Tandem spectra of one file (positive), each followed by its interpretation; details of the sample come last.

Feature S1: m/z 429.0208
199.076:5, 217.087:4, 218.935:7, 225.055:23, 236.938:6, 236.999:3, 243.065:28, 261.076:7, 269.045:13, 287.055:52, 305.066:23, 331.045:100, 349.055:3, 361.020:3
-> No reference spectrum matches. Tentative formulas, best first: C10H15N4O11P2+, score 0.33. Losses from the precursor: H3PO4 to 331.045. It comes off at 0.4 min.

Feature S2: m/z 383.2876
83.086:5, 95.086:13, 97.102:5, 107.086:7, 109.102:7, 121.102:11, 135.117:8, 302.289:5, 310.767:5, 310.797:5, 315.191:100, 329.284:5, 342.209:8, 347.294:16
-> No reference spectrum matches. Formula: undetermined. Low-mass fragments fit 135.117 C10H15+, 121.102 C9H13+, 109.102 C8H13+, 107.086 C8H11+, 95.086 C7H11+. It comes off at 9.8 min.

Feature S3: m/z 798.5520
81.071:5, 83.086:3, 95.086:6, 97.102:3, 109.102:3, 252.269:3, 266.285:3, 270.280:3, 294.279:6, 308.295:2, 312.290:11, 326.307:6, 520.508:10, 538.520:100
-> Assigned ions: 538.520 C34H68NO3+, 326.307 C20H40NO2+, 312.290 C19H38NO2+, 294.279 C19H36NO+. A weak lead: PI-Cer 34:0;O3, C40H80NO12P, [M+H]+. Estimated probability 0.59. It comes off at 9.9 min.

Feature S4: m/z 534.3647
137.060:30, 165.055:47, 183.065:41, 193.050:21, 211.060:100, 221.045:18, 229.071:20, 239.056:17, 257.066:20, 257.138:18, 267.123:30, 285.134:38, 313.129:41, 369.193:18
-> Tentative composition C27H52NO9+. Estimated probability 0.53. It comes off at 10.3 min.

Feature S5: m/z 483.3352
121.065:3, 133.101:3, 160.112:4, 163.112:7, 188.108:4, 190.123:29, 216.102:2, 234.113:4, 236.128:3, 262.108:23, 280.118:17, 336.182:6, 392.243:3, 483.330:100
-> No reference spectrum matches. Formula: undetermined. Low-mass fragments fit 160.112 C11H14N+, 133.101 C10H13+, 121.065 C8H9O+. It comes off at 10.3 min.

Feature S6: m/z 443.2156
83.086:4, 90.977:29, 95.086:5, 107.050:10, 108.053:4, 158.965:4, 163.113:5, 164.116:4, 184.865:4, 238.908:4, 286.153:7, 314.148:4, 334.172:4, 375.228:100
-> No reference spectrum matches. Tentative formulas, best first: C22H32N2NaO6+, score 0.08. Low-mass fragments fit 163.113 C11H15O+, 107.050 C7H7O+. It comes off at 10.4 min.

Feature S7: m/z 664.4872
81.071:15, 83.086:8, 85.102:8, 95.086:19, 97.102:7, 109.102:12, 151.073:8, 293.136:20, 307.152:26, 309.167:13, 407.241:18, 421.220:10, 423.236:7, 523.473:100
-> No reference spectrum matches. Formula: undetermined. Low-mass fragments fit 109.102 C8H13+, 95.086 C7H11+, 85.102 C6H13+, 83.086 C6H11+, 81.071 C6H9+. It comes off at 10.4 min.

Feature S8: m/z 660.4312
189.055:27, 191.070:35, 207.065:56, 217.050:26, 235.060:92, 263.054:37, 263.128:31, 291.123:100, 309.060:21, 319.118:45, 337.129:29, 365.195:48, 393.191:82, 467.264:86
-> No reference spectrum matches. Formula: undetermined. It comes off at 10.6 min.

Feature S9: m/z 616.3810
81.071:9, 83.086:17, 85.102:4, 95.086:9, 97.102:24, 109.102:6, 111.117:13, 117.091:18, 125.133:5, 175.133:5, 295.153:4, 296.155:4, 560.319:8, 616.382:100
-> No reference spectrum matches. Tentative formulas, best first: C30H54N3O10+, score 0.39. Losses from the precursor: C4H8 to 560.319. Low-mass fragments fit 117.091 C6H13O2+, 111.117 C8H15+, 97.102 C7H13+, 95.086 C7H11+, 83.086 C6H11+. It comes off at 10.6 min.

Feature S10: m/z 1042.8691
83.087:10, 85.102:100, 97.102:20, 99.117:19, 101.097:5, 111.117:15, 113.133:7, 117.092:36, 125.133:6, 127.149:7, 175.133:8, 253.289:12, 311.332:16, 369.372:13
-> Fragments: 117.092 C6H13O2+, 85.102 C6H13+. C57H120NO14+; most likely C57H116O14 as [M+NH4]+. No structure assigned. Estimated probability 0.77. It comes off at 10.8 min.
Structure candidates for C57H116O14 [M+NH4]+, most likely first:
CCCCCCCCCCCCCCCCCCOCC(C)OCC(C)OCC(C)OCC(C)OCC(C)OCC(C)OCC(C)OCC(C)OCC(C)OCC(C)OCC(C)OCC(C)OCC(C)O (in silico) (18%)
none of these (82%)

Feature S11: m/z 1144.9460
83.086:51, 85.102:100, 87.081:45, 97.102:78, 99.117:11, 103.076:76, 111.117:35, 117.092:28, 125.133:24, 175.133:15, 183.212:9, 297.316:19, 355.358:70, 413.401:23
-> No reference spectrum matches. Formula: undetermined. Low-mass fragments fit 103.076 C5H11O2+, 97.102 C7H13+, 87.081 C5H11O+, 85.102 C6H13+, 83.086 C6H11+. It comes off at 10.8 min.

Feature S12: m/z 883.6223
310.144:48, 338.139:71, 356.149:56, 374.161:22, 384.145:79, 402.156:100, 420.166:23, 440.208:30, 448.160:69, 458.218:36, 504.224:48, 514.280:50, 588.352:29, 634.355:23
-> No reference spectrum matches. Formula: undetermined. It comes off at 10.9 min.

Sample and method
Organism or sample type: Mus musculus
Instrument: Q Exactive
Study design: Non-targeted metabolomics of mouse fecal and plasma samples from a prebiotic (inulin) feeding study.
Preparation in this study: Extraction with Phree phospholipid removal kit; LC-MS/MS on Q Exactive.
Material: plasma
Treatment: inulin prebiotic
Extract: Phree phospholipid removal kit
Study: Plasma and Fecal Samples
Accession: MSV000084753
